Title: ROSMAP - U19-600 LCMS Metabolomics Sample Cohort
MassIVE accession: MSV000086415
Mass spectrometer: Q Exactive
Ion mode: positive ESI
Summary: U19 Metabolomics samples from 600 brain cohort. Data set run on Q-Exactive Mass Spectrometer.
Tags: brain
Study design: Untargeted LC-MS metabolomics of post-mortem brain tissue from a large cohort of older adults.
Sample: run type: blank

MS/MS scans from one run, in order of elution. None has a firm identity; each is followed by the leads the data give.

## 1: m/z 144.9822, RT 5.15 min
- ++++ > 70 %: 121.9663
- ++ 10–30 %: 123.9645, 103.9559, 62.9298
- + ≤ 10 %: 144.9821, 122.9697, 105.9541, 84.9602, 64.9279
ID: Likely inorganic or metal-containing ion. (p = 0.80)

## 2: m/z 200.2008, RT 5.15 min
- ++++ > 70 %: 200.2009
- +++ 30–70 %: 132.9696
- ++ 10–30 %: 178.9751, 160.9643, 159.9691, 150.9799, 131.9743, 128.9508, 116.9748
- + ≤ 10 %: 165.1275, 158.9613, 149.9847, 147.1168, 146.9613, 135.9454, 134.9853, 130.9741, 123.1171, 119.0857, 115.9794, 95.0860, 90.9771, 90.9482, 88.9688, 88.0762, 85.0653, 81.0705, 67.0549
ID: Composition C12H26NO+; not identified further. A better scan would help confirm this. Some main peaks are unassigned, so the spectrum may be mixed.

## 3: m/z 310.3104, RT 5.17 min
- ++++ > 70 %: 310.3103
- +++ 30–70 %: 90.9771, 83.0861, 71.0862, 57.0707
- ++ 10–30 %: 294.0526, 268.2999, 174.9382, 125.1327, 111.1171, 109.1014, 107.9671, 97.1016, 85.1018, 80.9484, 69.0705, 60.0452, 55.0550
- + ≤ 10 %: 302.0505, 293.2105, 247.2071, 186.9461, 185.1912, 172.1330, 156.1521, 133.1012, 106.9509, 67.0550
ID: Best ion formula, uncertain: C20H40NO+. (p = 0.84).
Annotated peaks: 55.0550: C4H7+; 57.0707: C4H9+; 60.0452: C2H6NO+; 67.0550: C5H7+; 69.0705: C5H9+; 71.0862: C5H11+; 83.0861: C6H11+; 85.1018: C6H13+; 97.1016: C7H13+; 109.1014: C8H13+; 111.1171: C8H15+; 125.1327: C9H17+; 133.1012: C10H13+; 185.1912: C12H25O+; 268.2999: C18H38N+ (C2H2O lost); 310.3103: C20H40NO+ (precursor)

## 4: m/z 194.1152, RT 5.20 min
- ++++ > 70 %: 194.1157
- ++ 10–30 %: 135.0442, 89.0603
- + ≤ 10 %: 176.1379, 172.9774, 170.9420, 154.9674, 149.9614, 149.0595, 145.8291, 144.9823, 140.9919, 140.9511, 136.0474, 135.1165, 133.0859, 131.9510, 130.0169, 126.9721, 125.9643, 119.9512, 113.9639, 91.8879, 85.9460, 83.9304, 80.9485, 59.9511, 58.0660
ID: Likely inorganic or metal-containing ion. A better scan would help confirm this. (p = 0.77)

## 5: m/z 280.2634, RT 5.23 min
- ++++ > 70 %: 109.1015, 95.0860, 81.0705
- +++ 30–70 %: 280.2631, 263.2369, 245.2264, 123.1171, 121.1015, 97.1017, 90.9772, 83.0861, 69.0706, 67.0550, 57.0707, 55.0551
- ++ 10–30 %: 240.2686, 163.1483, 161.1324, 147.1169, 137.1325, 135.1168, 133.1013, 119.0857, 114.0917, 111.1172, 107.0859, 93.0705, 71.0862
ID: A weak lead: FA 18:2 amide, C18H33NO, [M+H]+. (p = 0.66).
Annotated peaks: 55.0551: C4H7+; 57.0707: C4H9+; 67.0550: C5H7+; 69.0706: C5H9+; 71.0862: C5H11+; 81.0705: C6H9+; 83.0861: C6H11+; 93.0705: C7H9+; 95.0860: C7H11+; 97.1017: C7H13+; 107.0859: C8H11+; 109.1015: C8H13+; 111.1172: C8H15+; 114.0917: C6H12NO+; 119.0857: C9H11+; 121.1015: C9H13+; 123.1171: C9H15+; 133.1013: C10H13+; 135.1168: C10H15+; 137.1325: C10H17+; 147.1169: C11H15+; 163.1483: C12H19+; 245.2264: C18H29+ (H2O + NH3 lost); 263.2369: C18H31O+ (NH3 lost); 280.2631: C18H34NO+ (precursor)

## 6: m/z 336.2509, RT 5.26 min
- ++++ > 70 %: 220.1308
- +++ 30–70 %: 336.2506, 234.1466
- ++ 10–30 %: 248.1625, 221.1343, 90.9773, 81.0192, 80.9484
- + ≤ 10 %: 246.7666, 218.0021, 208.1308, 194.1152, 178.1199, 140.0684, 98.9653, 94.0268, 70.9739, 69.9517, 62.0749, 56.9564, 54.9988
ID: Ion C18H35NNaO3+, likely [M+Na]+ of C18H35NO3; structure open. A better scan would help confirm this. (p = 0.87).
Annotated peaks: 94.0268: C3H5NNaO+; 140.0684: C5H11NNaO2+; 178.1199: C9H17NNaO+; 194.1152: C9H17NNaO2+; 208.1308: C10H19NNaO2+; 220.1308: C11H19NNaO2+; 234.1466: C12H21NNaO2+; 248.1625: C13H23NNaO2+ (C5H12O lost); 336.2506: C18H35NNaO3+ (precursor)

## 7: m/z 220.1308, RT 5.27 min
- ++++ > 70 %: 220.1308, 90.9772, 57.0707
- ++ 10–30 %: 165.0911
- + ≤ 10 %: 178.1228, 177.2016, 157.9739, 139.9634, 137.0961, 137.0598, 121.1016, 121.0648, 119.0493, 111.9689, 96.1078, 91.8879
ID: Likely inorganic or metal-containing ion. A better scan would help confirm this. (p = 0.78)

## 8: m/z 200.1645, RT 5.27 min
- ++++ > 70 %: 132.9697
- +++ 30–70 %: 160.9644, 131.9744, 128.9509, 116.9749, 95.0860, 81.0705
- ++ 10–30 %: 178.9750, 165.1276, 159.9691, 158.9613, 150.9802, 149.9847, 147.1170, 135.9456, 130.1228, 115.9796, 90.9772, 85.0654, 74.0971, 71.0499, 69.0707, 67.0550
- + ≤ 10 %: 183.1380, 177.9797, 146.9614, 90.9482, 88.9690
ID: Best ion formula, uncertain: C11H22NO2+. Some main peaks are unassigned, so the spectrum may be mixed.

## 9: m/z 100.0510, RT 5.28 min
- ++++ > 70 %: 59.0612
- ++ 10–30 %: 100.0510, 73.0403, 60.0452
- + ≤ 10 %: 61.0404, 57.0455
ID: Neutral losses: HCN to 73.0403. Fragments with one fitting formula: 73.0403 C2H5N2O+.

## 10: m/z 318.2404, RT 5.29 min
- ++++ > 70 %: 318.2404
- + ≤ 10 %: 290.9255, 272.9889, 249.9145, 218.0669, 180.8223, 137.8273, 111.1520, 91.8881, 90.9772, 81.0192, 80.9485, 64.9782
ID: Composition C18H33NNaO2+; not identified further. Another ion of the same compound would help confirm this.

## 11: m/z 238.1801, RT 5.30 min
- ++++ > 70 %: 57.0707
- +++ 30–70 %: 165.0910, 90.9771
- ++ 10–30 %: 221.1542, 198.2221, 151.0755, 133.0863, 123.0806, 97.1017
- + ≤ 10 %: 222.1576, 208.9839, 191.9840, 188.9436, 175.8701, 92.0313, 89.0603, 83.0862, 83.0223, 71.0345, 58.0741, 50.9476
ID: [M+NH4]+ of C14H20O2; best candidate, uncertain: 2,6-Di-tert-butyl-1,4-benzoquinone, CC(C)(C)C1=CC(=O)C=C(C(C)(C)C)C1=O. (p = 0.59).
Possible structures for C14H20O2 [M+NH4]+ (probability): 2,6-Di-tert-butyl-1,4-benzoquinone, CC(C)(C)C1=CC(=O)C=C(C(C)(C)C)C1=O, p=0.59; CC(C)(C)C1=CC(=O)C(C(C)(C)C)=CC1=O, p=0.12; other, p=0.29
Annotated peaks: 57.0707: C4H9+; 83.0862: C6H11+; 97.1017: C7H13+; 123.0806: C8H11O+; 151.0755: C9H11O2+ (C5H13N lost); 165.0910: C10H13O2+ (C4H11N lost); 221.1542: C14H21O2+ (NH3 lost)

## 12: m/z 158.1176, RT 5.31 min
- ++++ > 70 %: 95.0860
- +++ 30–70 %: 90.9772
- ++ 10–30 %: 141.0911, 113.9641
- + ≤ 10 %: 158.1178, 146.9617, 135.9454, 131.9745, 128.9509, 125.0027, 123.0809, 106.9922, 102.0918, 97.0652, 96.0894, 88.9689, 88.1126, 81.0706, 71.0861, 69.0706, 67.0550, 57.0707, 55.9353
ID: Ion C8H16NO2+, likely [M+NH4]+ of C8H12O2; structure open. (p = 0.85).
Annotated peaks: 67.0550: C5H7+ (C3H9NO2 lost); 95.0860: C7H11+ (CH5NO2 lost); 97.0652: C6H9O+ (C2H7NO lost); 141.0911: C8H13O2+ (NH3 lost); 158.1178: C8H16NO2+ (precursor)

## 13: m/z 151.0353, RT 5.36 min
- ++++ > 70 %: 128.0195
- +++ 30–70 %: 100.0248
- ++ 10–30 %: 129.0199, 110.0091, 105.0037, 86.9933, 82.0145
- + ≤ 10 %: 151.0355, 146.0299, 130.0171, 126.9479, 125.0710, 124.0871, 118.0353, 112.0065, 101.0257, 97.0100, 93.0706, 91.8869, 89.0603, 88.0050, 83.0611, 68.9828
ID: Reads as magnesium adduct ion (MgC5H7N2O2+). (p = 0.79)

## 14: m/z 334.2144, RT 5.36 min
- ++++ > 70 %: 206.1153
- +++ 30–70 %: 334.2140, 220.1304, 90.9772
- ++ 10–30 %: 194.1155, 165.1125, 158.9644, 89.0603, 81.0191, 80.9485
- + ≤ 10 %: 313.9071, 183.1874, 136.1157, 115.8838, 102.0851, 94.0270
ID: Composition C18H33KNO2+; not identified further. Another ion of the same compound would help confirm this. Some main peaks are unassigned, so the spectrum may be mixed.

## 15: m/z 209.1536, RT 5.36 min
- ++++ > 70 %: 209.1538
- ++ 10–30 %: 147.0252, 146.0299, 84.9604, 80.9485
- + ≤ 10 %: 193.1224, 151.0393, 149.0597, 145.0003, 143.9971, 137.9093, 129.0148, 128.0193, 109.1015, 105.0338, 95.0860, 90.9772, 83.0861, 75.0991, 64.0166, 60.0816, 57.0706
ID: Best ion formula, uncertain: C13H21O2+. A better scan would help confirm this.

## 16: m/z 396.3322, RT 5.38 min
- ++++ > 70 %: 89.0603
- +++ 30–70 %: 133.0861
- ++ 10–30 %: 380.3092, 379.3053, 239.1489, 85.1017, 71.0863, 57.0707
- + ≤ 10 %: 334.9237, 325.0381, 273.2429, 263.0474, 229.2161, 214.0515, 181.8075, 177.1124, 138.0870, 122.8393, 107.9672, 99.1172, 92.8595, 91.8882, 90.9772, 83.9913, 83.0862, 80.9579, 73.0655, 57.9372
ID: Tentatively 2-[2-[2-[2-(2-decoxyethoxy)ethoxy]ethoxy]ethoxy]ethanol, CCCCCCCCCCOCCOCCOCCOCCOCCO or a related isomer (C20H42O6, [M+NH4]+). (p = 0.51).
Possible structures for C20H42O6 [M+NH4]+ (probability): 2-[2-[2-[2-(2-decoxyethoxy)ethoxy]ethoxy]ethoxy]ethanol, CCCCCCCCCCOCCOCCOCCOCCOCCO, p=0.51; CCCCC(C)CCCCOCCOCCOCCOCCOCCO, p=0.06; CCCCCCC(C)CCOCCOCCOCCOCCOCCO, p=0.05; CC(C)CCCCCCCOCCOCCOCCOCCOCCO, p=0.04; CCCCCC(C)CCCOCCOCCOCCOCCOCCO, p=0.04; other, p=0.30
Annotated peaks: 57.0707: C4H9+; 71.0863: C5H11+; 73.0655: C4H9O+; 85.1017: C6H13+; 89.0603: C4H9O2+; 99.1172: C7H15+; 133.0861: C6H13O3+; 177.1124: C8H17O4+; 239.1489: C10H23O6+

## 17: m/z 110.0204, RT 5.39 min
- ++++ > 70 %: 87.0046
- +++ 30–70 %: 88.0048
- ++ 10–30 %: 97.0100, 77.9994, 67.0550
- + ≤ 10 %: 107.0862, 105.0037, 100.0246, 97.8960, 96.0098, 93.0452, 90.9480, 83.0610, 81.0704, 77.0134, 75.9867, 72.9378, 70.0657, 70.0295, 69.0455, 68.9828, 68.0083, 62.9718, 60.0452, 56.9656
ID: Reads as magnesium adduct ion (MgC2H4N3O+). (p = 0.91)

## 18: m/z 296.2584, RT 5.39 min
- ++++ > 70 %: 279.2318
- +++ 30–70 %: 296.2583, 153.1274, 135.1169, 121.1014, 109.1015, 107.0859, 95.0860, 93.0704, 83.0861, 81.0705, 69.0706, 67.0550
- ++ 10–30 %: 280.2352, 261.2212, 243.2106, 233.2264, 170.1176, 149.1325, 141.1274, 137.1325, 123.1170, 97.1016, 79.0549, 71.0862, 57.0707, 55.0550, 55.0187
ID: Ion C18H34NO2+, likely [M+H]+ of C18H33NO2; structure open. (p = 0.72).
Annotated peaks: 55.0187: C3H3O+; 55.0550: C4H7+; 57.0707: C4H9+; 67.0550: C5H7+; 69.0706: C5H9+; 71.0862: C5H11+; 79.0549: C6H7+; 81.0705: C6H9+; 83.0861: C6H11+; 93.0704: C7H9+; 95.0860: C7H11+; 97.1016: C7H13+; 107.0859: C8H11+; 109.1015: C8H13+; 121.1014: C9H13+; 123.1170: C9H15+; 135.1169: C10H15+; 137.1325: C10H17+; 141.1274: C9H17O+; 149.1325: C11H17+; 153.1274: C10H17O+; 170.1176: C9H16NO2+; 233.2264: C17H29+ (CH5NO2 lost); 243.2106: C18H27+ (2 H2O + NH3 lost); 261.2212: C18H29O+ (H2O + NH3 lost); 279.2318: C18H31O2+ (NH3 lost); 296.2583: C18H34NO2+ (precursor)

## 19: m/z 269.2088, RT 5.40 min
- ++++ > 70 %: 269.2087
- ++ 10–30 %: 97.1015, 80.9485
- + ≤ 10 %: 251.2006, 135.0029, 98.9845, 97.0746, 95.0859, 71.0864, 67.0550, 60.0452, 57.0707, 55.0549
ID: Composition C14H30NaO3+; not identified further. Another ion of the same compound would help confirm this.
